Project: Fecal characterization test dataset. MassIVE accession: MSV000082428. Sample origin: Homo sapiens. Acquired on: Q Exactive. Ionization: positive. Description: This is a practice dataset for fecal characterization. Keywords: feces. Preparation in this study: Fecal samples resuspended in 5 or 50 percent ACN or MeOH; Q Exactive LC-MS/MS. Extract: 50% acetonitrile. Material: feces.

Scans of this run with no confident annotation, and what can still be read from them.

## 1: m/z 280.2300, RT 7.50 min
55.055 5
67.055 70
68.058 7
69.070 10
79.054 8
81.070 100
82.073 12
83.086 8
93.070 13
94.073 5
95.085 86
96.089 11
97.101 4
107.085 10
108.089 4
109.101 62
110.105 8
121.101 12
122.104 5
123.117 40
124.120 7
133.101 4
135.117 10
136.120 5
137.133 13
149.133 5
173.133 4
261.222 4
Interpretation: Small ions: 79.054 C6H7+, 69.070 C5H9+, 67.055 C5H7+, 55.055 C4H7+. Formula: undetermined. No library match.

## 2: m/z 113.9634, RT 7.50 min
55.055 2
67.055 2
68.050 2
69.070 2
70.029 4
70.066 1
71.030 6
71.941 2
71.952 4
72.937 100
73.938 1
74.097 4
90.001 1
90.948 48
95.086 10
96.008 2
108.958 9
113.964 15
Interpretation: Probably not a sample metabolite as such: iron adduct ion, FeC2H4NO+. Estimated probability 0.97.

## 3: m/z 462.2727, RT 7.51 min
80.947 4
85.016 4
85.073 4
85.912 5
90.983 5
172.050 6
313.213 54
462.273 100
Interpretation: Best ion formula, uncertain: C26H37N3NaO3+. This ion alone may not settle the call. Estimated probability 0.64.

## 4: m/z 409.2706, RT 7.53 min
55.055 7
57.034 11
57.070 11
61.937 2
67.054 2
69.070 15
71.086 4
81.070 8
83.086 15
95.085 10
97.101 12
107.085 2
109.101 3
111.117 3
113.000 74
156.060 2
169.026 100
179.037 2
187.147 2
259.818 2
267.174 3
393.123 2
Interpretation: C20H42O6P+; most likely C20H41O6P as [M+H]+. No structure assigned. Estimated probability 0.90.
Peak assignments: 55.055 C4H7+; 57.034 C3H5O+; 57.070 C4H9+; 69.070 C5H9+; 71.086 C5H11+; 81.070 C6H9+; 83.086 C6H11+; 95.085 C7H11+; 97.101 C7H13+; 113.000 CH6O4P+; 169.026 C4H10O5P+
Structure candidates for C20H41O6P [M+H]+, most likely first: CCCCCCCCCCCCCCCC1OCC(COP(=O)(O)OC)O1 (in silico): 0.19; not listed: 0.81

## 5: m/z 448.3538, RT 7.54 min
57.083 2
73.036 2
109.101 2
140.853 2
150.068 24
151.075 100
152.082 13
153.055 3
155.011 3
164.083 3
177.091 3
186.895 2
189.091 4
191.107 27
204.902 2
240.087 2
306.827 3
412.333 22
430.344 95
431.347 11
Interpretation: Losses from the precursor: H2O to 430.344, 2 H2O to 412.333. Formula candidates: C26H46N3O3+ (score 0.72, explains 76%). If right, neutral C26H45N3O3, [M+H]+. If C26H46N3O3+: peaks explained: 430.344 C26H44N3O2+, 412.333 C26H42N3O+, 191.107 C12H15O2+, 152.082 C7H10N3O+, 151.075 C9H11O2+. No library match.

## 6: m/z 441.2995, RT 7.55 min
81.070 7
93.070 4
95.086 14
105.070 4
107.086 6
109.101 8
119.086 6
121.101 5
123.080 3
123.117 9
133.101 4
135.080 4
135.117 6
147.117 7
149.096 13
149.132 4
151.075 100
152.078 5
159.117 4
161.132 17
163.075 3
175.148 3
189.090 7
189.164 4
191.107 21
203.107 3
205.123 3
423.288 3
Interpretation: [M+H]+ of C28H40O4; a weak lead is 13'-carboxy-gamma-tocotrienol, CC(=CCCC(C)=CCCC1(C)CCc2cc(O)c(C)c(C)c2O1)CCC=C(C)C(=O)O or something close to it. Class: Prenol lipids. Estimated probability 0.52.
Peak assignments: 81.070 C6H9+; 93.070 C7H9+; 95.086 C7H11+; 105.070 C8H9+; 107.086 C8H11+; 109.101 C8H13+; 119.086 C9H11+; 121.101 C9H13+; 123.117 C9H15+; 135.117 C10H15+; 147.117 C11H15+; 149.096 C10H13O+; 151.075 C9H11O2+; 161.132 C12H17+; 189.090 C12H13O2+; 191.107 C12H15O2+
Structure candidates for C28H40O4 [M+H]+, most likely first: 13'-carboxy-gamma-tocotrienol, CC(=CCCC(C)=CCCC1(C)CCc2cc(O)c(C)c(C)c2O1)CCC=C(C)C(=O)O: 0.41; CC(=CCCC(C)=CCCC1(C)CCc2c(C)c(O)cc(C)c2O1)CCC=C(C)C(=O)O: 0.05; not listed: 0.54

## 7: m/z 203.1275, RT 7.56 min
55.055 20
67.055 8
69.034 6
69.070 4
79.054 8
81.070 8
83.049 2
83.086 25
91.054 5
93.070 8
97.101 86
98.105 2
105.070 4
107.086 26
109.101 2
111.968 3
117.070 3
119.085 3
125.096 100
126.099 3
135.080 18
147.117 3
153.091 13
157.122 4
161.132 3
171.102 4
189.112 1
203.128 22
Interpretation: [M+H]+ of C10H18O4; best candidate, uncertain: COC(=O)CCCCCCCC(=O)O. Estimated probability 0.66.
Peak assignments: 55.055 C4H7+; 67.055 C5H7+; 69.034 C4H5O+; 79.054 C6H7+; 81.070 C6H9+; 83.086 C6H11+; 91.054 C7H7+; 93.070 C7H9+; 97.101 C7H13+; 105.070 C8H9+ (C2H10O4 lost); 107.086 C8H11+ (C2H8O4 lost); 125.096 C8H13O+ (C2H6O3 lost); 135.080 C9H11O+ (CH8O3 lost); 153.091 C9H13O2+ (CH6O2 lost); 157.122 C9H17O2+ (CH2O2 lost); 203.128 C10H19O4+ (precursor)
Structure candidates for C10H18O4 [M+H]+, most likely first: COC(=O)CCCCCCCC(=O)O: 0.66; Sebacic acid, O=C(O)CCCCCCCCC(=O)O: 0.09; not listed: 0.25

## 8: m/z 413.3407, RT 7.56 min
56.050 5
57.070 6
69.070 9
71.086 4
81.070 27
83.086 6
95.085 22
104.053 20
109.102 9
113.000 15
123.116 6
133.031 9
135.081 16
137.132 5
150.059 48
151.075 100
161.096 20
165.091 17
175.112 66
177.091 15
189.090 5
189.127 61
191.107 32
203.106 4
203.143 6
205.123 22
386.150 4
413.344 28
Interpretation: [M+H]+ of C28H44O2; a weak lead is CC(C)=CCCC(C)CCCC(C)=CCCC1(C)CCc2cc(O)c(C)c(C)c2O1 or something close to it. Class: Prenol lipids. Estimated probability 0.51.
Peak assignments: 57.070 C4H9+; 69.070 C5H9+; 81.070 C6H9+; 83.086 C6H11+; 95.085 C7H11+; 109.102 C8H13+; 123.116 C9H15+; 135.081 C9H11O+; 137.132 C10H17+; 151.075 C9H11O2+; 161.096 C11H13O+; 165.091 C10H13O2+; 175.112 C12H15O+; 177.091 C11H13O2+; 189.090 C12H13O2+; 189.127 C13H17O+; 191.107 C12H15O2+; 203.106 C13H15O2+; 203.143 C14H19O+; 205.123 C13H17O2+; 413.344 C28H45O2+ (precursor)
Structure candidates for C28H44O2 [M+H]+, most likely first: CC(C)=CCCC(C)CCCC(C)=CCCC1(C)CCc2cc(O)c(C)c(C)c2O1: 0.36; CC(=CCCC1(C)CCc2c(C)c(O)cc(C)c2O1)CCC=C(C)CCCC(C)C: 0.21; C=CC(C(C)CCC=C(C)CCCC(C)C)C1(C)CCc2c(C)c(O)cc(C)c2O1: 0.05; not listed: 0.38

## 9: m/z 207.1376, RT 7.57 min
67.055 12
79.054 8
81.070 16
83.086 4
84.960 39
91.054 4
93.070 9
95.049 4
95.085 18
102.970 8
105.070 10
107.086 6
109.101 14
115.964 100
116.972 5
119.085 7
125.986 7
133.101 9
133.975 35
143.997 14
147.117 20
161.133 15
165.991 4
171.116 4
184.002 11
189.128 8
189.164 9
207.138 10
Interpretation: Best ion formula, uncertain: C13H19O2+. Some main peaks are unassigned, so the spectrum may be mixed.

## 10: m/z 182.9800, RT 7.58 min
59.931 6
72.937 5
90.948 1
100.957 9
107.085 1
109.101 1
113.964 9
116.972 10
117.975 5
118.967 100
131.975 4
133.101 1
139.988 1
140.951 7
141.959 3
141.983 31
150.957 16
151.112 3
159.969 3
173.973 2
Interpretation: Reads as inorganic or metal-containing ion. Estimated probability 0.80.

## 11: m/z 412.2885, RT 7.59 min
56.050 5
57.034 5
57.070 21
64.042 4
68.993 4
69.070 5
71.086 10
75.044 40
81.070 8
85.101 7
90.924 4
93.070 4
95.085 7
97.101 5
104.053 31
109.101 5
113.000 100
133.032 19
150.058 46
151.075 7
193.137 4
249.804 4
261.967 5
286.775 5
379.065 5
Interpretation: Best ion formula, uncertain: C23H42NO3S+. This spectrum alone may not be enough to confirm it. Estimated probability 0.63.
Peak assignments: 56.050 C3H6N+; 57.034 C3H5O+; 57.070 C4H9+; 69.070 C5H9+; 71.086 C5H11+; 75.044 C3H7O2+; 81.070 C6H9+; 85.101 C6H13+; 93.070 C7H9+; 95.085 C7H11+; 97.101 C7H13+; 104.053 C4H10NS+; 109.101 C8H13+; 133.032 C5H9O2S+; 150.058 C5H12NO2S+; 151.075 C9H11O2+

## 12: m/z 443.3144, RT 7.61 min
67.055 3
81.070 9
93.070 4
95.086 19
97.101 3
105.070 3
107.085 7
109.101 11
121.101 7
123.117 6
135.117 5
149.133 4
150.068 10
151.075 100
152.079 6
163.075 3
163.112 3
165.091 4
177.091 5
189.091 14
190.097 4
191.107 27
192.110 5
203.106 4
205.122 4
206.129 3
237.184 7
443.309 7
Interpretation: [M+H]+ of C28H42O4; a weak lead is COc1cc(C)c2c(c1)CCC(C)(CCC=C(C)CCC=C(C)CCCC(C)C(=O)O)O2 or something close to it. Class: Prenol lipids. Estimated probability 0.52.
Peak assignments: 81.070 C6H9+; 93.070 C7H9+; 95.086 C7H11+; 107.085 C8H11+; 109.101 C8H13+; 121.101 C9H13+; 123.117 C9H15+; 135.117 C10H15+; 151.075 C9H11O2+; 165.091 C10H13O2+; 177.091 C11H13O2+; 189.091 C12H13O2+; 191.107 C12H15O2+; 237.184 C15H25O2+
Structure candidates for C28H42O4 [M+H]+, most likely first: CC(=CCCC1(C)CCc2c(C)c(O)cc(C)c2O1)CCC=C(C)CCCC(C)C(=O)O: 0.14; CC(=CCCC1(C)CCc2cc(O)c(C)c(C)c2O1)CCC=C(C)CCCC(C)C(=O)O (in silico): 0.10; COC(=O)C(C)CCCC(C)=CCCC(C)=CCCC1(C)CCc2cc(O)cc(C)c2O1: 0.08; COc1cc(C)c2c(c1)CCC(C)(CCC=C(C)CCC=C(C)CCCC(C)C(=O)O)O2: 0.07; not listed: 0.61

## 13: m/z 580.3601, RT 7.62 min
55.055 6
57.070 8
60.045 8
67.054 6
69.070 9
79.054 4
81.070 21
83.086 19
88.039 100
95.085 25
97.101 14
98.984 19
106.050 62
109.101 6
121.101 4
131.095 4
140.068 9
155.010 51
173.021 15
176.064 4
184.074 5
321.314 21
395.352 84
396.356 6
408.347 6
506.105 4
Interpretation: Tentatively the lipid LPS 22:1 (C28H54NO9P, [M+H]+). Estimated probability 0.57.
Peak assignments: 55.055 C4H7+; 57.070 C4H9+; 60.045 C2H6NO+; 67.054 C5H7+; 69.070 C5H9+; 81.070 C6H9+; 83.086 C6H11+; 88.039 C3H6NO2+; 95.085 C7H11+; 97.101 C7H13+; 98.984 H4O4P+; 106.050 C3H8NO3+; 109.101 C8H13+; 121.101 C9H13+; 155.010 C3H8O5P+; 173.021 C3H10O6P+; 184.074 C5H15NO4P+; 395.352 C25H47O3+; 408.347 C25H46NO3+

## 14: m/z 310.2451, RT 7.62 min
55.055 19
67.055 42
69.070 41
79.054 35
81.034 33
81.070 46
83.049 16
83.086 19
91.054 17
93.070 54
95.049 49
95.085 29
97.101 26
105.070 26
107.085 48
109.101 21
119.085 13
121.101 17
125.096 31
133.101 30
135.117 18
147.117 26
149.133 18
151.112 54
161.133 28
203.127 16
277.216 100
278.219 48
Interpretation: Best ion formula, uncertain: C19H33O3+. The selected precursor is its M+1 isotope peak. Estimated probability 0.53.

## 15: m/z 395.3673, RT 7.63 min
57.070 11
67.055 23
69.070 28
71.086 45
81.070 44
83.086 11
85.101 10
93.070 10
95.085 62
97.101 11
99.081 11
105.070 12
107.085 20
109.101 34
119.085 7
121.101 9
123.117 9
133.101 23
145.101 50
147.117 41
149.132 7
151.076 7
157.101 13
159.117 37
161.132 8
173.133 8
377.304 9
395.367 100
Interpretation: C29H47+; most likely C29H50O2 as [M+H-2H2O]+. No structure assigned. Class: Steroids and steroid derivatives. Estimated probability 0.84.
Peak assignments: 57.070 C4H9+; 67.055 C5H7+; 69.070 C5H9+; 71.086 C5H11+; 81.070 C6H9+; 83.086 C6H11+; 85.101 C6H13+; 93.070 C7H9+; 95.085 C7H11+; 97.101 C7H13+; 105.070 C8H9+; 107.085 C8H11+; 109.101 C8H13+; 119.085 C9H11+; 121.101 C9H13+; 123.117 C9H15+; 133.101 C10H13+; 145.101 C11H13+; 147.117 C11H15+; 149.132 C11H17+; 157.101 C12H13+; 159.117 C12H15+; 161.132 C12H17+; 173.133 C13H17+; 395.367 C29H47+ (precursor)
